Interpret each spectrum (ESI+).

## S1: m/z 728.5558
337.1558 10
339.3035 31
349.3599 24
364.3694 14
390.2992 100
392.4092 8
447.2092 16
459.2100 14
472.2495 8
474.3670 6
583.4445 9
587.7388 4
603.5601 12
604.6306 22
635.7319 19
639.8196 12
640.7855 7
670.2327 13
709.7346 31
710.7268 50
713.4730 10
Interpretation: The ion is C41H79NO7P+. A better scan would help confirm this. Retention 3523 s.

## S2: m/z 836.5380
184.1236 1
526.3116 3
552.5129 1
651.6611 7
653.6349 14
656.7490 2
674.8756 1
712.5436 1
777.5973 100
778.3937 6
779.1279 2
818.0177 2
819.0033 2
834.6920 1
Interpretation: Best ion formula, uncertain: C46H79NO10P+. A better scan would help confirm this. Much of the strong signal is not assigned to this ion. Retention 3463 s.

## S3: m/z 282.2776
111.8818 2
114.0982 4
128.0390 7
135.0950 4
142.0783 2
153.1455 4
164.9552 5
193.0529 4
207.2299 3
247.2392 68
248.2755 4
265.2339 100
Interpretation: The ion is C18H36NO+. A better scan would help confirm this. Much of the strong signal is not assigned to this ion. Retention 3484 s.

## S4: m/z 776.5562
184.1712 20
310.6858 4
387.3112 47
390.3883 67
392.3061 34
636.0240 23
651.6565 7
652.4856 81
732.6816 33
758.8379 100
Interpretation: Best ion formula, uncertain: C45H79NO7P+. Retention 3395 s.

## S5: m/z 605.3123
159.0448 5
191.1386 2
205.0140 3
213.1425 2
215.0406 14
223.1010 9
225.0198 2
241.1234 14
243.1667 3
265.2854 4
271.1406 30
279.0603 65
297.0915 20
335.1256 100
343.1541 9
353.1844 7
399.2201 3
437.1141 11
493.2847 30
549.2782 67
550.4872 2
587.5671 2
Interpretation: The ion is C33H51O6P2+. A better scan would help confirm this. Retention 3438 s.

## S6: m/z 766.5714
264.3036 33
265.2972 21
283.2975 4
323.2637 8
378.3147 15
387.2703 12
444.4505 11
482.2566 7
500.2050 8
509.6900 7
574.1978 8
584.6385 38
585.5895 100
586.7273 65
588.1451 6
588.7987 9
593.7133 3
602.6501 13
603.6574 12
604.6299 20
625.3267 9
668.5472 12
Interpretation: Best ion formula, uncertain: C44H81NO7P+. Retention 3496 s.

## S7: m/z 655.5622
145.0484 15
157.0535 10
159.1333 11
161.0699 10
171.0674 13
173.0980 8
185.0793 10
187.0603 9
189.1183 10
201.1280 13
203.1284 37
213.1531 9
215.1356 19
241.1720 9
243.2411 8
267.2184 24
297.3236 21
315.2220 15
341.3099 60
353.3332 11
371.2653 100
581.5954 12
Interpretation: The ion is C43H75O4+. A better scan would help confirm this. Retention 3481 s.

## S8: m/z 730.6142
390.1841 10
465.2738 3
469.3346 8
489.2530 25
490.5406 7
491.3433 6
568.5995 100 C37H78NO2+
632.5605 23 C40H74NO4+ loss of C2H10O4
633.4667 18
675.5693 10
Interpretation: Likely the lipid HexCer 36:0;O2 (C42H83NO8, [M+H]+). A better scan would help confirm this. (p = 0.73). Retention 3399 s.

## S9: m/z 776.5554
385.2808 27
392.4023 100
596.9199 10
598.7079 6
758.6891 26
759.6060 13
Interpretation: Best ion formula, uncertain: C45H79NO7P+. Likely class: Glycerophospholipids. (p = 0.80). Retention 3455 s.

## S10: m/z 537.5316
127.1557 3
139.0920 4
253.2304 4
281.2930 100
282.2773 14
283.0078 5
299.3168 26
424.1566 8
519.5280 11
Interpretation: Best ion formula, uncertain: C34H69N2O2+. A better scan would help confirm this. Retention 3427 s.

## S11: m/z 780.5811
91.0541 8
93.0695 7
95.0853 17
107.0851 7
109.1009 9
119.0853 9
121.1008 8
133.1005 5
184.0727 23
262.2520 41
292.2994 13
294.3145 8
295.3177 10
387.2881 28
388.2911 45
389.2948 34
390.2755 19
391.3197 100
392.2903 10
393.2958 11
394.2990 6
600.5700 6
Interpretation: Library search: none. Formula: undetermined. By mass alone: 133.1005 C10H13+, 121.1008 C9H13+, 119.0853 C9H11+, 109.1009 C8H13+, 107.0851 C8H11+, 95.0853 C7H11+, 93.0695 C7H9+, 91.0541 C7H7+. Retention 3521 s.

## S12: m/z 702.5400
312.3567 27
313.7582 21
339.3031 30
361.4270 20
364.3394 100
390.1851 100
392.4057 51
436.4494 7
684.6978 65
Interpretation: The ion is C39H77NO7P+. A better scan would help confirm this. Retention 3495 s.

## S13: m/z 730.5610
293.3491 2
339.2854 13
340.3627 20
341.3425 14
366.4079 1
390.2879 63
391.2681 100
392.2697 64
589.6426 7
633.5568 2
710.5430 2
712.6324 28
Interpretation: Best ion formula, uncertain: C41H79NO7P+. What was isolated is the M+2 isotope of that ion. Retention 3459 s.

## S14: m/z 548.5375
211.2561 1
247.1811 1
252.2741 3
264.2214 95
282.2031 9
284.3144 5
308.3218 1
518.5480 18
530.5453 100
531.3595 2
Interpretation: The ion is C36H70NO2+. A better scan would help confirm this. Much of the strong signal is not assigned to this ion. Retention 3504 s.

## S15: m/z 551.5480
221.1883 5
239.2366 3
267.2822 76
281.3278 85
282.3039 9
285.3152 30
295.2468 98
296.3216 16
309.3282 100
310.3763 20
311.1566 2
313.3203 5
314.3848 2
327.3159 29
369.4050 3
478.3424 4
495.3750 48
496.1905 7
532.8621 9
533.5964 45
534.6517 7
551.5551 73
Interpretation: The ion is C35H71N2O2+. A better scan would help confirm this. Retention 3488 s.

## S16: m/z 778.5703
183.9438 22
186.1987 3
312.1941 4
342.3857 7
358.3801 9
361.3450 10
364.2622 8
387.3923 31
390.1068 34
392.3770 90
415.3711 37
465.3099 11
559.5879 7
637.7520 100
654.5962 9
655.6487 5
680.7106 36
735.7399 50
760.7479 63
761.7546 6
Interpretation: The ion is C45H81NO7P+. A better scan would help confirm this. Retention 3489 s.

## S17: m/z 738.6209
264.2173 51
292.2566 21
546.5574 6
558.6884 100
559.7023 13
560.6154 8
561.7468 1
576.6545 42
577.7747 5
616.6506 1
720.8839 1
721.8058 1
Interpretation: The ion is C44H84NO7+. A better scan would help confirm this. Retention 3497 s.

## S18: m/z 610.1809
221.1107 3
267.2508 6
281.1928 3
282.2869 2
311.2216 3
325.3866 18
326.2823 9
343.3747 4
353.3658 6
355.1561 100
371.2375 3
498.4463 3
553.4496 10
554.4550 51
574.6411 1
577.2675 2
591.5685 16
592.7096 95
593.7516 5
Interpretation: Reads as siloxane background ion. A better scan would help confirm this. (p = 0.93). Retention 3506 s.

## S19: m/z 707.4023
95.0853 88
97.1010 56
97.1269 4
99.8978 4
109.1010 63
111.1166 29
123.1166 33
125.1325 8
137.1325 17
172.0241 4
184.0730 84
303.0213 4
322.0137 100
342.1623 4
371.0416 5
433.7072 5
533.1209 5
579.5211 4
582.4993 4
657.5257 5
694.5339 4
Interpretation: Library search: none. Candidate ion formulas, none certain: C44H55N2O6+ (score 0.13, explains 80%). By mass alone: 137.1325 C10H17+, 125.1325 C9H17+, 123.1166 C9H15+, 111.1166 C8H15+, 109.1010 C8H13+, 97.1010 C7H13+, 95.0853 C7H11+. Retention 3483 s.

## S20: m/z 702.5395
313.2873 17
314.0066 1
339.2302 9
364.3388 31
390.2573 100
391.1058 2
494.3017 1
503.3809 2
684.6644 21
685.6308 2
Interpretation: Best ion formula, uncertain: C39H77NO7P+. A better scan would help confirm this. Much of the strong signal is not assigned to this ion. Retention 3427 s.

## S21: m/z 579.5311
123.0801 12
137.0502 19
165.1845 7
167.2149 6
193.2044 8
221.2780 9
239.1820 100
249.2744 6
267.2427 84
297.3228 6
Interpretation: The ion is C37H71O4+. A better scan would help confirm this. Retention 3478 s.

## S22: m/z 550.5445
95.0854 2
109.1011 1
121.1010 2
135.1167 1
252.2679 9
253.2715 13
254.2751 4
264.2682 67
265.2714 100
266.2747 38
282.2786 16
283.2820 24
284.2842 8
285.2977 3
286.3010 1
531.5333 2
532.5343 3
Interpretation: The ion is C36H70NO2+. What was isolated is the M+2 isotope of that ion. Retention 3507 s.

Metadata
Organism: Mus musculus
Acquired on: LTQ Orbitrap Velos
Run details: method: LC-MS/MS lipidomics, positive mode, C18 150 mm; extract: MPLEx chloroform/methanol, lipid phase; material: brain cortex; treatment: wild-type West Nile virus; time: 2 days; strain: C57BL/6J
Dataset: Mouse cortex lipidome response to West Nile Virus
